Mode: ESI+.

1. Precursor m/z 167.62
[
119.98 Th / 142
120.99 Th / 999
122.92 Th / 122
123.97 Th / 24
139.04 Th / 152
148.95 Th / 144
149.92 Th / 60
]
Likely inorganic or metal-containing ion. Eluted at 5.1 min.

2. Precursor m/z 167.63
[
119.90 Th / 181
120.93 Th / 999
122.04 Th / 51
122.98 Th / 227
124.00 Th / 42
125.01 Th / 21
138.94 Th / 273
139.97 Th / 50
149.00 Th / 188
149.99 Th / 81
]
Likely inorganic or metal-containing ion. Eluted at 7.0 min.

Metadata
Species: Ralstonia solanacearum
MS platform: LTQ FT
Preparation in this study: Cultures grown alone or side-by-side on agar medium; extracted with butanol or ACN:H2O (one with DMF:H2O:TFA); LTQ FT mass spectrometry.
Strain: GMI1000
Extract: butanol
Treatment: monoculture (grown alone)
Project: Peanut Pathogen Interactions
Repository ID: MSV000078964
